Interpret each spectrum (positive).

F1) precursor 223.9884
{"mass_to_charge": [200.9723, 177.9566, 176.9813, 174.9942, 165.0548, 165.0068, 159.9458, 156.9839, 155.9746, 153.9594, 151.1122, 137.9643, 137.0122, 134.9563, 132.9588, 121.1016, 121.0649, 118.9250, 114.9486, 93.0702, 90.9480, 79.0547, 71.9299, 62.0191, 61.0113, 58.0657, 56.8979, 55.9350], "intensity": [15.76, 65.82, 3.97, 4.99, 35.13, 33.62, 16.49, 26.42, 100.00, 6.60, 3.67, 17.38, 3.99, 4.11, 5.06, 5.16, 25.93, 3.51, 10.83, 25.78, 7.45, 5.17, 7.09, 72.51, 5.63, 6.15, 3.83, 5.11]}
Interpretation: Likely inorganic or metal-containing ion. Estimated probability 0.80. Elutes at 4.7 min.

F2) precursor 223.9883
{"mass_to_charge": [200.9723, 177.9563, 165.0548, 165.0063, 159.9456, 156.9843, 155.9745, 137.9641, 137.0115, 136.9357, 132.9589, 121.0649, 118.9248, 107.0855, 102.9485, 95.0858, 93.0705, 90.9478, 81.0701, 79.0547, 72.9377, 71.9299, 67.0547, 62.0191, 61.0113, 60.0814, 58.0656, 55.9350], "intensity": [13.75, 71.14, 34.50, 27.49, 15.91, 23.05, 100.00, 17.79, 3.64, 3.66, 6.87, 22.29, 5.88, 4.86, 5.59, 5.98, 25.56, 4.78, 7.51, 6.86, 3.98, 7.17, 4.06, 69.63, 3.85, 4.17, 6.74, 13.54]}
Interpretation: Likely inorganic or metal-containing ion. Estimated probability 0.80. Elutes at 4.7 min.

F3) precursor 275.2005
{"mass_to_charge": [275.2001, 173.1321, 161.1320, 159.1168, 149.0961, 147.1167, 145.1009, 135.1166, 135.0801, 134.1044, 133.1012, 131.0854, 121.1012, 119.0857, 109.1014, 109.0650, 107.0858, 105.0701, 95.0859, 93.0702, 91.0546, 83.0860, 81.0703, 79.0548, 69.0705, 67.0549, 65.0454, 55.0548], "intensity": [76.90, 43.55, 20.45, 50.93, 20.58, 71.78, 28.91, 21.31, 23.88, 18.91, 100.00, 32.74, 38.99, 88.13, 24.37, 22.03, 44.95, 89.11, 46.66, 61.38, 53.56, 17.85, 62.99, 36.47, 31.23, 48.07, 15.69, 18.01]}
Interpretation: Low-mass fragments fit 159.1168 C12H15+, 149.0961 C10H13O+, 147.1167 C11H15+, 135.1166 C10H15+, 133.1012 C10H13+, 131.0854 C10H11+, 121.1012 C9H13+, 119.0857 C9H11+, 109.1014 C8H13+, 109.0650 C7H9O+, 107.0858 C8H11+, 105.0701 C8H9+, 95.0859 C7H11+, 93.0702 C7H9+, 91.0546 C7H7+, 83.0860 C6H11+, 81.0703 C6H9+, 79.0548 C6H7+, 55.0548 C4H7+. Often a marker: 91.0546 (benzyl or tropylium); isomers are possible. Formula: undetermined. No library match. Elutes at 4.7 min.

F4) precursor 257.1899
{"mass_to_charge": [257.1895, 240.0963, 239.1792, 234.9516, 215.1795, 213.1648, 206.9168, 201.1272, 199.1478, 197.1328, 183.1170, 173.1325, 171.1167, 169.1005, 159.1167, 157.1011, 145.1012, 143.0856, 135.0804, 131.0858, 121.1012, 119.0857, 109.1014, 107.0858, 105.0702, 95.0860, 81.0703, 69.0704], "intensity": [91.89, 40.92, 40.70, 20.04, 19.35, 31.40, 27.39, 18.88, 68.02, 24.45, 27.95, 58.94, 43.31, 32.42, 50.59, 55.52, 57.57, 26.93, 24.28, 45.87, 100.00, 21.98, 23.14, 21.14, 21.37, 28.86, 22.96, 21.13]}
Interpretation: Low-mass fragments fit 173.1325 C13H17+, 171.1167 C13H15+, 159.1167 C12H15+, 157.1011 C12H13+, 145.1012 C11H13+, 143.0856 C11H11+, 135.0804 C9H11O+, 131.0858 C10H11+, 121.1012 C9H13+, 119.0857 C9H11+, 109.1014 C8H13+, 107.0858 C8H11+, 105.0702 C8H9+, 95.0860 C7H11+, 81.0703 C6H9+, 69.0704 C5H9+. Formula: undetermined. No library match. Elutes at 4.7 min.

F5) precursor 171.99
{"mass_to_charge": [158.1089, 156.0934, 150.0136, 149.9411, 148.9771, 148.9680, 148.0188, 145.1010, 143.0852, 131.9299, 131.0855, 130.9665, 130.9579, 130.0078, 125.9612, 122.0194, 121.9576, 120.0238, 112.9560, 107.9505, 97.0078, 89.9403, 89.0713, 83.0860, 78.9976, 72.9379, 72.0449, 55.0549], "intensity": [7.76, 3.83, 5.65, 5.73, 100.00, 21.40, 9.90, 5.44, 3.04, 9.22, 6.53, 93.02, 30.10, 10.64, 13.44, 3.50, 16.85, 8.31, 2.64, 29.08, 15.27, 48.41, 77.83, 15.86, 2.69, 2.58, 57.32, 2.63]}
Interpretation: Likely inorganic or metal-containing ion. Estimated probability 0.80. Elutes at 4.7 min.

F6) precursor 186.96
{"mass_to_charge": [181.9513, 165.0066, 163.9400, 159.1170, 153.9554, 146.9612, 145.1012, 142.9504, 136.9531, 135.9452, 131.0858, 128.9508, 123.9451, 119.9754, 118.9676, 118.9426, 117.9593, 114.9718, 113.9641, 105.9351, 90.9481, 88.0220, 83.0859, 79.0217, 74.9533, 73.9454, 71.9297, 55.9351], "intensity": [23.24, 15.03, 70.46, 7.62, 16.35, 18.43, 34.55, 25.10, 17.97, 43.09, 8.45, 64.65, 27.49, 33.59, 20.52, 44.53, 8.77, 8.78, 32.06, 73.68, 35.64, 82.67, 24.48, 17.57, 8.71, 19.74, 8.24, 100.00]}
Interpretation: Likely inorganic or metal-containing ion. Estimated probability 0.80. Elutes at 4.7 min.

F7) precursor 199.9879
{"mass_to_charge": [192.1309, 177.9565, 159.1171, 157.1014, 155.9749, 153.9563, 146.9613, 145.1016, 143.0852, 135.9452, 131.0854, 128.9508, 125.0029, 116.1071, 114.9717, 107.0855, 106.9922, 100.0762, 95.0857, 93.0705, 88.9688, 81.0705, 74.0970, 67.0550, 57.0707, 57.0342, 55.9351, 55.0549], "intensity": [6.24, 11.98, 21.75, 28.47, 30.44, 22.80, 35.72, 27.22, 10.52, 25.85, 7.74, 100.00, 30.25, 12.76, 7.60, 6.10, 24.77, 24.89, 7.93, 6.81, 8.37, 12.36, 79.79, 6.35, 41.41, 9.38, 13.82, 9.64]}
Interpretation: Likely iron adduct ion: FeC5H8N2O3+. Estimated probability 0.96. Elutes at 4.7 min.

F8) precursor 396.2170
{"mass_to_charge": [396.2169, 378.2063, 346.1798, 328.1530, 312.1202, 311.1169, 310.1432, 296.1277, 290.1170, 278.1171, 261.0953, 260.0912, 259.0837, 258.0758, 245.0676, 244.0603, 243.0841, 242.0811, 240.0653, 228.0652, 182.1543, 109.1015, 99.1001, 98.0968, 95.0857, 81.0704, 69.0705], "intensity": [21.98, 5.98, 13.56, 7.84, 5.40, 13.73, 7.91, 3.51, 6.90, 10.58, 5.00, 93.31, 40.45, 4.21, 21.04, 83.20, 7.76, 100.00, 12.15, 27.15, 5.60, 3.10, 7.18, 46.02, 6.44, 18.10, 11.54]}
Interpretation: Low-mass fragments fit 98.0968 C6H12N+, 95.0857 C7H11+, 81.0704 C6H9+. Formula: undetermined. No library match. Elutes at 4.7 min.

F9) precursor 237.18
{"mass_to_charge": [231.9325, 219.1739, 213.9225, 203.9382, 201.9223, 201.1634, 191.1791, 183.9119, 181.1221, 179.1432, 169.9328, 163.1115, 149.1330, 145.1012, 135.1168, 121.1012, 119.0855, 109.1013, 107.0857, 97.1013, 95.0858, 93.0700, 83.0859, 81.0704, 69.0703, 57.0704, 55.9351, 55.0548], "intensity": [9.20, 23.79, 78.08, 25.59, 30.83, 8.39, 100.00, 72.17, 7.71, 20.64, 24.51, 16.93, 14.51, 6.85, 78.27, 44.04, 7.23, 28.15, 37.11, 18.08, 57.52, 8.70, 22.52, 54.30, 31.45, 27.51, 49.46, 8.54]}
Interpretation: Low-mass fragments fit 57.0704 C4H9+. Formula: undetermined. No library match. Elutes at 4.7 min.

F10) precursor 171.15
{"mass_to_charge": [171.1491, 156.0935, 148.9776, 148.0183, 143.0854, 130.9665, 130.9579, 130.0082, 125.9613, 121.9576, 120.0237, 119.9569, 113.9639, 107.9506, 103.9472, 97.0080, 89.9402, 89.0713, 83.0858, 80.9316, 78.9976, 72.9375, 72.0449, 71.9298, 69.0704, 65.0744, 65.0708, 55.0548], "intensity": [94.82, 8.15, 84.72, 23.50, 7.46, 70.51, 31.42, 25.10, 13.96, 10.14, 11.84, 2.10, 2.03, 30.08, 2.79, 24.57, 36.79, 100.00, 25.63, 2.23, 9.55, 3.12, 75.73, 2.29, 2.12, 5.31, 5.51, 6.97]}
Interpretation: Low-mass fragments fit 89.0713 C3H9N2O+, 83.0858 C6H11+, 72.0449 C3H6NO+, 55.0548 C4H7+. Formula: undetermined. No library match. Elutes at 4.7 min.

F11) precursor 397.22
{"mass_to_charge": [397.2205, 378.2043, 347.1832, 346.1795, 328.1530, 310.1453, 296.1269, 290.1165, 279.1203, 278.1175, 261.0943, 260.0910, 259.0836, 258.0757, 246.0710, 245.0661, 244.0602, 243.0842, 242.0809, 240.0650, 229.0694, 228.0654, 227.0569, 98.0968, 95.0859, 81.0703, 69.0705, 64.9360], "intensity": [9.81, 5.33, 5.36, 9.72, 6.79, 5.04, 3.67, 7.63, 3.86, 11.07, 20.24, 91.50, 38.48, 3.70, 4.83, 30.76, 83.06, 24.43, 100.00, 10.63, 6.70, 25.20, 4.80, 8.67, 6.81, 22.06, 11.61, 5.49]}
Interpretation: Low-mass fragments fit 98.0968 C6H12N+, 95.0859 C7H11+, 81.0703 C6H9+, 69.0705 C5H9+. Formula: undetermined. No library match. Elutes at 4.7 min.

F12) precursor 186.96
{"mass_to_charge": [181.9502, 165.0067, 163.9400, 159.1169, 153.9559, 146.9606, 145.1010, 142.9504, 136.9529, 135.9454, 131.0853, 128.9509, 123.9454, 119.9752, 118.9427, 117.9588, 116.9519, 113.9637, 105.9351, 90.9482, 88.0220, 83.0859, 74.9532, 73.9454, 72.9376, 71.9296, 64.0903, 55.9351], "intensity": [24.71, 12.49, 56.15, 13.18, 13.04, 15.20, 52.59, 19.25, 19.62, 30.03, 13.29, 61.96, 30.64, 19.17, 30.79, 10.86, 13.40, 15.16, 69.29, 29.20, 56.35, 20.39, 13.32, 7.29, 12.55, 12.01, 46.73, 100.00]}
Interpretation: Likely inorganic or metal-containing ion. Estimated probability 0.80. Elutes at 4.7 min.

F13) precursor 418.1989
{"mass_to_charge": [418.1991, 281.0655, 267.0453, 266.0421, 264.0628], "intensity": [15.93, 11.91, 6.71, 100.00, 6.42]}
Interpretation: Formula: undetermined. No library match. Elutes at 4.7 min.

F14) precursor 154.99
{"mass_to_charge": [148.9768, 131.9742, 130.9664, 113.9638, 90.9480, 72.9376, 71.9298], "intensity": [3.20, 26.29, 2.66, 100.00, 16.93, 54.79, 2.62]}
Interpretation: Likely inorganic or metal-containing ion. Estimated probability 0.80. Elutes at 4.7 min.

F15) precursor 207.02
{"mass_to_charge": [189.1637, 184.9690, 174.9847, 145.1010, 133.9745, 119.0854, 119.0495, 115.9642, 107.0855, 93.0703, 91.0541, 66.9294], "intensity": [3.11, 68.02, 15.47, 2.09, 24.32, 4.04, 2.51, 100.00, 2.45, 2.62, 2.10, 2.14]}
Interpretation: Likely inorganic or metal-containing ion. Estimated probability 0.80. Elutes at 4.6 min.

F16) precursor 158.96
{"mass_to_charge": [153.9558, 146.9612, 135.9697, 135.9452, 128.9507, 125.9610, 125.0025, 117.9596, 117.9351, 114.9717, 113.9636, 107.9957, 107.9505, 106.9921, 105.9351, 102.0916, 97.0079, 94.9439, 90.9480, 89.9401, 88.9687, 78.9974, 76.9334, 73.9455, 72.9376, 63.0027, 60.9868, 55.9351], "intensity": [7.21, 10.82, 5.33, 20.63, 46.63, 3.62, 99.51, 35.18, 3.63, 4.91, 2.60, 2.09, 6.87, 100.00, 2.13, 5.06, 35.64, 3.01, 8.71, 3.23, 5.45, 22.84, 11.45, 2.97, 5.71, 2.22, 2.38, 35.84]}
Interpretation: Likely calcium adduct ion: CaC4H2NO2Na+. Estimated probability 0.69. Elutes at 4.7 min.

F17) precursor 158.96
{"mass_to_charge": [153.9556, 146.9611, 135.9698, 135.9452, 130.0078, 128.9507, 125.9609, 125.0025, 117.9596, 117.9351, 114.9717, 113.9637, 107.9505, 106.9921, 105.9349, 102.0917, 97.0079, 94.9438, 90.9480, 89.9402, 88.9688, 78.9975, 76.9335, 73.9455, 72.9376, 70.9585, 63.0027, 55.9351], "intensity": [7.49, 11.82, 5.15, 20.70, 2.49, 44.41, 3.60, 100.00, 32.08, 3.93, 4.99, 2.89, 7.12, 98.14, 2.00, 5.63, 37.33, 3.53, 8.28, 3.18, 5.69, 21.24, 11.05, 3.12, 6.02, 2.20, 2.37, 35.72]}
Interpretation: Likely calcium adduct ion: CaC4H2NO2Na+. Estimated probability 0.69. Elutes at 4.6 min.

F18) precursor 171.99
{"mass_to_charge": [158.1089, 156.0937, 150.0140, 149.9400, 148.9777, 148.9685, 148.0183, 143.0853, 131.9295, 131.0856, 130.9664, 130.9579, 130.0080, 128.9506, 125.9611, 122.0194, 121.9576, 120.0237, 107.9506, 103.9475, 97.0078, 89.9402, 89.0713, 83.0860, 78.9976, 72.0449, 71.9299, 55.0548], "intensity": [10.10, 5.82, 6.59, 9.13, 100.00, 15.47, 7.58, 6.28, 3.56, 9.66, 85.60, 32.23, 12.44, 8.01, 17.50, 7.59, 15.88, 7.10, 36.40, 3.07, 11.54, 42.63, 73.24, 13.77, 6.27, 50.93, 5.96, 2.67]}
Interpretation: Likely inorganic or metal-containing ion. Estimated probability 0.80. Elutes at 4.7 min.

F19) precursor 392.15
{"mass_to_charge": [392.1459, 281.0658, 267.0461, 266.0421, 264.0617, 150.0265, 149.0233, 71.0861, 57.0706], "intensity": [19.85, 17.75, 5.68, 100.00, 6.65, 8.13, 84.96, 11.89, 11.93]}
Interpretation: Low-mass fragments fit 149.0233 C8H5O3+, 71.0861 C5H11+. Often a marker: 149.0233 (phthalate); isomers are possible. Formula: undetermined. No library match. Elutes at 4.7 min.

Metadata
Sample origin: Euphorbiaceae
Instrument: Q-Exactive Plus
Preparation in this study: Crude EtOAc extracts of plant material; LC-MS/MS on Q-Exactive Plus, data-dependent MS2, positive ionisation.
Method: Q-Exactive Plus, ddMS2, positive mode
Setting: New Caledonia
Extract: ethyl acetate
Material: plant crude extract
Title: New Caledonian Euphorbiaceae part2
